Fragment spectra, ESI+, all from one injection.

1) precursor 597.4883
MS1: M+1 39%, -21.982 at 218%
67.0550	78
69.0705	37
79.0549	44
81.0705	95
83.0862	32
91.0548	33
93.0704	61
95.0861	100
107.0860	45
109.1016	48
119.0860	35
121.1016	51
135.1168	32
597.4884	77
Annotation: Ion formula probably C39H65O4+. RT 14.7 min.
Assigned peaks: 597.4884 C39H65O4+ precursor; 135.1168 C10H15+; 121.1016 C9H13+; 119.0860 C9H11+; 109.1016 C8H13+; 107.0860 C8H11+; 95.0861 C7H11+; 93.0704 C7H9+; 91.0548 C7H7+; 83.0862 C6H11+; 81.0705 C6H9+; 79.0549 C6H7+; 69.0705 C5H9+; 67.0550 C5H7+

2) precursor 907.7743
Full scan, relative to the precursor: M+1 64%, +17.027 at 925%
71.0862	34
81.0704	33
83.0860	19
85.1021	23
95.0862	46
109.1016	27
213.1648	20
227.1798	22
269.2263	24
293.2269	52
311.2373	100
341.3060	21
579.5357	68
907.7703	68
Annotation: Fragments with one fitting formula: 109.1016 C8H13+, 95.0862 C7H11+, 85.1021 C6H13+, 83.0860 C6H11+, 81.0704 C6H9+, 71.0862 C5H11+. RT 15.0 min.

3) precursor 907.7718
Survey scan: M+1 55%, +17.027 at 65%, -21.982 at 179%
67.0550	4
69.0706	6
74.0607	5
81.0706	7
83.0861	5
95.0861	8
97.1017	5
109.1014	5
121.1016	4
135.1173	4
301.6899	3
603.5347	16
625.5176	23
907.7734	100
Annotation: Ion formula probably C57H104NaO6+. RT 15.2 min.
Assigned peaks: 907.7734 C57H104NaO6+ precursor; 625.5176 C39H70NaO4+; 603.5347 C37H72NaO4+; 135.1173 C10H15+; 121.1016 C9H13+; 109.1014 C8H13+; 97.1017 C7H13+; 95.0861 C7H11+; 83.0861 C6H11+; 81.0706 C6H9+; 69.0706 C5H9+; 67.0550 C5H7+

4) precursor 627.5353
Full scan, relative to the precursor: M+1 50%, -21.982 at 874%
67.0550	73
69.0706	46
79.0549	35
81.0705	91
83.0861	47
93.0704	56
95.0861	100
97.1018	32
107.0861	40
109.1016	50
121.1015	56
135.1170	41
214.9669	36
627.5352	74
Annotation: Likely formula C41H72O5 ([M+H-H2O]+, ion C41H71O4+). Likely class: Glycerolipids. Estimated probability 0.87. RT 15.3 min.
Assigned peaks: 627.5352 C41H71O4+ precursor; 135.1170 C10H15+; 121.1015 C9H13+; 109.1016 C8H13+; 107.0861 C8H11+; 97.1018 C7H13+; 95.0861 C7H11+; 93.0704 C7H9+; 83.0861 C6H11+; 81.0705 C6H9+; 79.0549 C6H7+; 69.0706 C5H9+; 67.0550 C5H7+

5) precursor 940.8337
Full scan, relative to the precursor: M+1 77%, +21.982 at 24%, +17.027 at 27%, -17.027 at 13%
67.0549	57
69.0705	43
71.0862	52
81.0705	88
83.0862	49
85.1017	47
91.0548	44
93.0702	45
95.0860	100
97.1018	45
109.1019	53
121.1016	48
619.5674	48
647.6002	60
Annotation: Likely formula C60H106O6 ([M+NH4]+, ion C60H110NO6+). Estimated probability 0.90. RT 15.4 min.
Assigned peaks: 647.6002 C42H79O4+; 619.5674 C40H75O4+; 121.1016 C9H13+; 109.1019 C8H13+; 97.1018 C7H13+; 95.0860 C7H11+; 93.0702 C7H9+; 91.0548 C7H7+; 85.1017 C6H13+; 83.0862 C6H11+; 81.0705 C6H9+; 71.0862 C5H11+; 69.0705 C5H9+; 67.0549 C5H7+

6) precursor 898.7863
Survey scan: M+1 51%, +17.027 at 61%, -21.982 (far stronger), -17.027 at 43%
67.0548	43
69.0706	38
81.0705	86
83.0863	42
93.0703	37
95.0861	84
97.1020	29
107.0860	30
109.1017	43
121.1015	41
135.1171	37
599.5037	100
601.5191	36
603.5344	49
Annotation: Ion formula probably C55H105NNaO6+. This ion alone may not settle the call. Estimated probability 0.78. RT 15.4 min.
Assigned peaks: 603.5344 C37H72NaO4+; 601.5191 C37H70NaO4+; 599.5037 C37H68NaO4+; 135.1171 C10H15+; 121.1015 C9H13+; 109.1017 C8H13+; 107.0860 C8H11+; 97.1020 C7H13+; 95.0861 C7H11+; 93.0703 C7H9+; 83.0863 C6H11+; 81.0705 C6H9+; 69.0706 C5H9+; 67.0548 C5H7+

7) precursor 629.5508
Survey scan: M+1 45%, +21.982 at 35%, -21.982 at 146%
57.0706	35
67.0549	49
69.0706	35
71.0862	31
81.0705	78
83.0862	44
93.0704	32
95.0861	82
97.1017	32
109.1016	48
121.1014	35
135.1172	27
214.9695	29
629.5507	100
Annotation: Ion formula probably C41H73O4+. Estimated probability 0.74. RT 15.4 min.
Assigned peaks: 629.5507 C41H73O4+ precursor; 135.1172 C10H15+; 121.1014 C9H13+; 109.1016 C8H13+; 97.1017 C7H13+; 95.0861 C7H11+; 93.0704 C7H9+; 83.0862 C6H11+; 81.0705 C6H9+; 71.0862 C5H11+; 69.0706 C5H9+; 67.0549 C5H7+; 57.0706 C4H9+

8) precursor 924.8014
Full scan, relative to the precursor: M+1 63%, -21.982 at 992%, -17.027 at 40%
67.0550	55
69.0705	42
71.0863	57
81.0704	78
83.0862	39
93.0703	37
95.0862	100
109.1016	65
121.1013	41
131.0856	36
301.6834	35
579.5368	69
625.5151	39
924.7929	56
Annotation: Fragments with one fitting formula: 131.0856 C10H11+, 121.1013 C9H13+, 109.1016 C8H13+, 95.0862 C7H11+, 93.0703 C7H9+, 83.0862 C6H11+, 81.0704 C6H9+, 71.0863 C5H11+, 69.0705 C5H9+, 67.0550 C5H7+. RT 15.5 min.

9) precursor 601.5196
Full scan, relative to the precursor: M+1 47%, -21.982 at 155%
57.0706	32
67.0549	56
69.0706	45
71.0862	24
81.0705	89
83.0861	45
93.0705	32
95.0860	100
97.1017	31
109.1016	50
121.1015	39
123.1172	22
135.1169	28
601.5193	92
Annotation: Likely formula C39H70O5 ([M+H-H2O]+, ion C39H69O4+). Likely class: Glycerolipids. Estimated probability 0.90. RT 15.5 min.
Assigned peaks: 601.5193 C39H69O4+ precursor; 135.1169 C10H15+; 123.1172 C9H15+; 121.1015 C9H13+; 109.1016 C8H13+; 97.1017 C7H13+; 95.0860 C7H11+; 93.0705 C7H9+; 83.0861 C6H11+; 81.0705 C6H9+; 71.0862 C5H11+; 69.0706 C5H9+; 67.0549 C5H7+; 57.0706 C4H9+

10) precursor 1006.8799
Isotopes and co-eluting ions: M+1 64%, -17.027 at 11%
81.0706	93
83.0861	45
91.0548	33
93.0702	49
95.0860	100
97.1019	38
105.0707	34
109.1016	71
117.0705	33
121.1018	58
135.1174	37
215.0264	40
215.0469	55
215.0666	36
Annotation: Likely formula C65H112O6 ([M+NH4]+, ion C65H116NO6+). Likely class: Glycerolipids. A better scan would help confirm this. Estimated probability 0.92. RT 15.5 min.
Assigned peaks: 135.1174 C10H15+; 121.1018 C9H13+; 117.0705 C9H9+; 109.1016 C8H13+; 105.0707 C8H9+; 97.1019 C7H13+; 95.0860 C7H11+; 93.0702 C7H9+; 91.0548 C7H7+; 83.0861 C6H11+; 81.0706 C6H9+

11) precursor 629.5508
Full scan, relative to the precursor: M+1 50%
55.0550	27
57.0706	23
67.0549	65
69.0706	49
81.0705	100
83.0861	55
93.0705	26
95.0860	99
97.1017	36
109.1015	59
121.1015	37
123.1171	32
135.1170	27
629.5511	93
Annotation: Ion formula probably C41H73O4+. Estimated probability 0.74. RT 15.6 min.
Assigned peaks: 629.5511 C41H73O4+ precursor; 135.1170 C10H15+; 123.1171 C9H15+; 121.1015 C9H13+; 109.1015 C8H13+; 97.1017 C7H13+; 95.0860 C7H11+; 93.0705 C7H9+; 83.0861 C6H11+; 81.0705 C6H9+; 69.0706 C5H9+; 67.0549 C5H7+; 57.0706 C4H9+; 55.0550 C4H7+

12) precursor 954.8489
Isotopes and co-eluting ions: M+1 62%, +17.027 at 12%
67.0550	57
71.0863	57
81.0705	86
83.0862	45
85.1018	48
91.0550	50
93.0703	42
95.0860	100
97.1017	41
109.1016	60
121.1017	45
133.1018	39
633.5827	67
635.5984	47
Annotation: Ion formula probably C61H112NO6+. RT 15.6 min.
Assigned peaks: 635.5984 C41H79O4+; 633.5827 C41H77O4+; 133.1018 C10H13+; 121.1017 C9H13+; 109.1016 C8H13+; 97.1017 C7H13+; 95.0860 C7H11+; 93.0703 C7H9+; 91.0550 C7H7+; 85.1018 C6H13+; 83.0862 C6H11+; 81.0705 C6H9+; 71.0863 C5H11+; 67.0550 C5H7+

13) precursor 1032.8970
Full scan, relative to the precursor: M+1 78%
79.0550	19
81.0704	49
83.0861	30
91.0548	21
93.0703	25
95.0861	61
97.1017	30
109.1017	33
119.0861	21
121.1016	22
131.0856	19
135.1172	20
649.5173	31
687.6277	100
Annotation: Ion formula C67H118NO6+; adduct and structure open. Estimated probability 1.00. RT 15.7 min.
Assigned peaks: 135.1172 C10H15+; 131.0856 C10H11+; 121.1016 C9H13+; 119.0861 C9H11+; 109.1017 C8H13+; 97.1017 C7H13+; 95.0861 C7H11+; 93.0703 C7H9+; 91.0548 C7H7+; 83.0861 C6H11+; 81.0704 C6H9+; 79.0550 C6H7+

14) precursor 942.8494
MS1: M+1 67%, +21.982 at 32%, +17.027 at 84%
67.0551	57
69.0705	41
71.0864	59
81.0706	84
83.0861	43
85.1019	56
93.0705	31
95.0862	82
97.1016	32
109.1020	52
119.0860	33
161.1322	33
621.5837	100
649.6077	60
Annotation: Likely formula C60H108O6 ([M+NH4]+, ion C60H112NO6+). Likely class: Glycerolipids. Estimated probability 0.98. RT 15.8 min.
Assigned peaks: 621.5837 C40H77O4+; 161.1322 C12H17+; 119.0860 C9H11+; 109.1020 C8H13+; 97.1016 C7H13+; 95.0862 C7H11+; 93.0705 C7H9+; 85.1019 C6H13+; 83.0861 C6H11+; 81.0706 C6H9+; 71.0864 C5H11+; 69.0705 C5H9+; 67.0551 C5H7+

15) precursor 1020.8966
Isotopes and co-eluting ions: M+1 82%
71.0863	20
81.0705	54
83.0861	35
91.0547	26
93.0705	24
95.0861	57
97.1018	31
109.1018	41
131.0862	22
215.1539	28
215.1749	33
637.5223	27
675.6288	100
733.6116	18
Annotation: Ion formula C66H118NO6+; adduct and structure open. Likely class: Glycerolipids. Estimated probability 0.97. RT 15.9 min.
Assigned peaks: 637.5223 C42H69O4+; 131.0862 C10H11+; 109.1018 C8H13+; 97.1018 C7H13+; 95.0861 C7H11+; 93.0705 C7H9+; 91.0547 C7H7+; 83.0861 C6H11+; 81.0705 C6H9+; 71.0863 C5H11+

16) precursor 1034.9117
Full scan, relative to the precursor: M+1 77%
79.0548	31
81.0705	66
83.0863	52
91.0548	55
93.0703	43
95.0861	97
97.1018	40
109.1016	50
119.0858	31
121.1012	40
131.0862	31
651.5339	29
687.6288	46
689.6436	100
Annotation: Ion formula C67H120NO6+; adduct and structure open. Likely class: Glycerolipids. Estimated probability 0.98. RT 16.1 min.
Assigned peaks: 131.0862 C10H11+; 121.1012 C9H13+; 119.0858 C9H11+; 109.1016 C8H13+; 97.1018 C7H13+; 95.0861 C7H11+; 93.0703 C7H9+; 91.0548 C7H7+; 83.0863 C6H11+; 81.0705 C6H9+; 79.0548 C6H7+

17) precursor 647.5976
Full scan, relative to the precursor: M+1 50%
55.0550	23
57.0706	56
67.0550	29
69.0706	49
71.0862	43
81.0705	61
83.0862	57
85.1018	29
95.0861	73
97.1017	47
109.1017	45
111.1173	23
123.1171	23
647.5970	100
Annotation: Ion formula probably C42H79O4+. Estimated probability 0.72. RT 16.2 min.
Assigned peaks: 647.5970 C42H79O4+ precursor; 123.1171 C9H15+; 111.1173 C8H15+; 109.1017 C8H13+; 97.1017 C7H13+; 95.0861 C7H11+; 85.1018 C6H13+; 83.0862 C6H11+; 81.0705 C6H9+; 71.0862 C5H11+; 69.0706 C5H9+; 67.0550 C5H7+; 57.0706 C4H9+; 55.0550 C4H7+

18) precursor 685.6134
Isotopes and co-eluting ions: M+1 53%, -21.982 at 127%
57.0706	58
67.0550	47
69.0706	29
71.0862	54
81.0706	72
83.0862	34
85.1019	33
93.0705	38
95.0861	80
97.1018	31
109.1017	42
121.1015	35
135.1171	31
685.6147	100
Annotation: Likely formula C45H82O5 ([M+H-H2O]+, ion C45H81O4+). Likely class: Glycerolipids. Estimated probability 0.86. RT 16.2 min.
Assigned peaks: 685.6147 C45H81O4+ precursor; 135.1171 C10H15+; 121.1015 C9H13+; 109.1017 C8H13+; 97.1018 C7H13+; 95.0861 C7H11+; 93.0705 C7H9+; 85.1019 C6H13+; 83.0862 C6H11+; 81.0706 C6H9+; 71.0862 C5H11+; 69.0706 C5H9+; 67.0550 C5H7+; 57.0706 C4H9+

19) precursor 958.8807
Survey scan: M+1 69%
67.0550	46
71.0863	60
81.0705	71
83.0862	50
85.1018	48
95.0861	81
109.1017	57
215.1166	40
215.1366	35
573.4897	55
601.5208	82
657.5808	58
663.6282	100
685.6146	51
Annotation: Ion formula C61H116NO6+; adduct and structure open. Likely class: Glycerolipids. Estimated probability 0.99. RT 16.2 min.
Assigned peaks: 685.6146 C45H81O4+; 601.5208 C39H69O4+; 573.4897 C37H65O4+; 109.1017 C8H13+; 95.0861 C7H11+; 85.1018 C6H13+; 83.0862 C6H11+; 81.0705 C6H9+; 71.0863 C5H11+; 67.0550 C5H7+

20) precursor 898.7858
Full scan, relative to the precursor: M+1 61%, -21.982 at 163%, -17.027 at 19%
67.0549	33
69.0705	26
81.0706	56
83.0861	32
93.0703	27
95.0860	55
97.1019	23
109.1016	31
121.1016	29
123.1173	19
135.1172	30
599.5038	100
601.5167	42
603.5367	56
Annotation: Ion formula probably C57H104NO6+. RT 16.3 min.
Assigned peaks: 603.5367 C39H71O4+; 599.5038 C39H67O4+; 135.1172 C10H15+; 123.1173 C9H15+; 121.1016 C9H13+; 109.1016 C8H13+; 97.1019 C7H13+; 95.0860 C7H11+; 93.0703 C7H9+; 83.0861 C6H11+; 81.0706 C6H9+; 69.0705 C5H9+; 67.0549 C5H7+

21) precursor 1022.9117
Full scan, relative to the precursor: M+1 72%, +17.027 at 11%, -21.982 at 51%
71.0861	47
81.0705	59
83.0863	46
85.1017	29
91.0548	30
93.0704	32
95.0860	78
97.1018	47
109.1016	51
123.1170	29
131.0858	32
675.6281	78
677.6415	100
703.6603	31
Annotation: Ion formula C66H120NO6+; adduct and structure open. Estimated probability 0.98. RT 16.3 min.
Assigned peaks: 131.0858 C10H11+; 123.1170 C9H15+; 109.1016 C8H13+; 97.1018 C7H13+; 95.0860 C7H11+; 93.0704 C7H9+; 91.0548 C7H7+; 85.1017 C6H13+; 83.0863 C6H11+; 81.0705 C6H9+; 71.0861 C5H11+

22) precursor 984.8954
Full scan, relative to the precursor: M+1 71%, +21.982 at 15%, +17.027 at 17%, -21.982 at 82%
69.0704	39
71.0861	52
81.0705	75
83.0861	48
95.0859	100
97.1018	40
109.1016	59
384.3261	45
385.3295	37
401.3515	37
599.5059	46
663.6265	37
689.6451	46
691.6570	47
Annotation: Ion formula probably C63H118NO6+. Estimated probability 0.77. RT 16.4 min.
Assigned peaks: 689.6451 C45H85O4+; 599.5059 C39H67O4+; 109.1016 C8H13+; 97.1018 C7H13+; 95.0859 C7H11+; 83.0861 C6H11+; 81.0705 C6H9+; 71.0861 C5H11+; 69.0704 C5H9+

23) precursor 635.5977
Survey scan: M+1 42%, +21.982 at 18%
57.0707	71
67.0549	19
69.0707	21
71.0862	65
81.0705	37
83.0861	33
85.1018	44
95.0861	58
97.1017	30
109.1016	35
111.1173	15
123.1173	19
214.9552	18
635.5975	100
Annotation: Ion formula probably C41H79O4+. Likely class: Glycerolipids. Estimated probability 0.84. RT 16.4 min.
Assigned peaks: 635.5975 C41H79O4+ precursor; 123.1173 C9H15+; 111.1173 C8H15+; 109.1016 C8H13+; 97.1017 C7H13+; 95.0861 C7H11+; 85.1018 C6H13+; 83.0861 C6H11+; 81.0705 C6H9+; 71.0862 C5H11+; 69.0707 C5H9+; 67.0549 C5H7+; 57.0707 C4H9+

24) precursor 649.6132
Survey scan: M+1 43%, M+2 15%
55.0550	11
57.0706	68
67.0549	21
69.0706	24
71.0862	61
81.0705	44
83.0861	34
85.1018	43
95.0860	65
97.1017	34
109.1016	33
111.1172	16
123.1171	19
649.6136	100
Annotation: Ion formula probably C42H81O4+. Estimated probability 0.68. RT 16.6 min.
Assigned peaks: 649.6136 C42H81O4+ precursor; 123.1171 C9H15+; 111.1172 C8H15+; 109.1016 C8H13+; 97.1017 C7H13+; 95.0860 C7H11+; 85.1018 C6H13+; 83.0861 C6H11+; 81.0705 C6H9+; 71.0862 C5H11+; 69.0706 C5H9+; 67.0549 C5H7+; 57.0706 C4H9+; 55.0550 C4H7+

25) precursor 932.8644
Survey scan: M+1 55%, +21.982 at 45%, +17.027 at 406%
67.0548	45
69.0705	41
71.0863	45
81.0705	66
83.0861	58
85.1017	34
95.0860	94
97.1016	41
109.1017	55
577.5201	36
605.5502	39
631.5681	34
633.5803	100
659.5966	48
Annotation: Ion formula C59H114NO6+; adduct and structure open. Likely class: Glycerolipids. Estimated probability 1.00. RT 16.6 min.
Assigned peaks: 631.5681 C41H75O4+; 577.5201 C37H69O4+; 109.1017 C8H13+; 97.1016 C7H13+; 95.0860 C7H11+; 85.1017 C6H13+; 83.0861 C6H11+; 81.0705 C6H9+; 71.0863 C5H11+; 69.0705 C5H9+; 67.0548 C5H7+

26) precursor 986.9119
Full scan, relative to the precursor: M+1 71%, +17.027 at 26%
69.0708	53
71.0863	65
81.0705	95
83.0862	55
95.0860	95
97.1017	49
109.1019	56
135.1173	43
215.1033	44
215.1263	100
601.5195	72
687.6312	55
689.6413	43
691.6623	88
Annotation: Ion formula probably C63H120NO6+. Estimated probability 0.89. RT 16.8 min.
Assigned peaks: 691.6623 C45H87O4+; 687.6312 C45H83O4+; 601.5195 C39H69O4+; 135.1173 C10H15+; 109.1019 C8H13+; 97.1017 C7H13+; 95.0860 C7H11+; 83.0862 C6H11+; 81.0705 C6H9+; 71.0863 C5H11+; 69.0708 C5H9+

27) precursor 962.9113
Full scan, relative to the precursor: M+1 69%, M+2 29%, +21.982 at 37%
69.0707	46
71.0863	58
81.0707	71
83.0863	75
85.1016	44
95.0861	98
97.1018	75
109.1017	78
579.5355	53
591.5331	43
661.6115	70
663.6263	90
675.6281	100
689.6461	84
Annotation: Ion formula C61H120NO6+; adduct and structure open. Likely class: Glycerolipids. Estimated probability 0.99. RT 16.8 min.
Assigned peaks: 689.6461 C45H85O4+; 579.5355 C37H71O4+; 109.1017 C8H13+; 97.1018 C7H13+; 95.0861 C7H11+; 85.1016 C6H13+; 83.0863 C6H11+; 81.0707 C6H9+; 71.0863 C5H11+; 69.0707 C5H9+

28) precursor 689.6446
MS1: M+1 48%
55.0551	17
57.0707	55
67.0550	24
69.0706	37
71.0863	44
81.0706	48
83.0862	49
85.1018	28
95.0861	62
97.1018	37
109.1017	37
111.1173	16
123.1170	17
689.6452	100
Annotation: Ion formula probably C45H85O4+. Estimated probability 0.86. RT 16.8 min.
Assigned peaks: 689.6452 C45H85O4+ precursor; 123.1170 C9H15+; 111.1173 C8H15+; 109.1017 C8H13+; 97.1018 C7H13+; 95.0861 C7H11+; 85.1018 C6H13+; 83.0862 C6H11+; 81.0706 C6H9+; 71.0863 C5H11+; 69.0706 C5H9+; 67.0550 C5H7+; 57.0707 C4H9+; 55.0551 C4H7+

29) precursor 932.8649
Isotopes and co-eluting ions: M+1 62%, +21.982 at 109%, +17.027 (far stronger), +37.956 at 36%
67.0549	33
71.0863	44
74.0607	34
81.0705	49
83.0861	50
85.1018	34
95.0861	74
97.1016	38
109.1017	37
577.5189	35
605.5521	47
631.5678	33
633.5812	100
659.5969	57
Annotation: Ion formula C59H114NO6+; adduct and structure open. Estimated probability 1.00. RT 16.9 min.
Assigned peaks: 631.5678 C41H75O4+; 605.5521 C39H73O4+; 109.1017 C8H13+; 97.1016 C7H13+; 95.0861 C7H11+; 85.1018 C6H13+; 83.0861 C6H11+; 81.0705 C6H9+; 71.0863 C5H11+; 67.0549 C5H7+

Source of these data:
Species: Danio rerio
Mass spectrometer: Thermo Q Exactive HF-X Orbitrap
Study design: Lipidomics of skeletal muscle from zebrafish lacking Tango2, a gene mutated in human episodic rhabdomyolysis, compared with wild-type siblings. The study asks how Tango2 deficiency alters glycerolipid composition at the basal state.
Material: muscle
Genotype: tango2 mutant
Method: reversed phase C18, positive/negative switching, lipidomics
Time: 4 weeks
Sample: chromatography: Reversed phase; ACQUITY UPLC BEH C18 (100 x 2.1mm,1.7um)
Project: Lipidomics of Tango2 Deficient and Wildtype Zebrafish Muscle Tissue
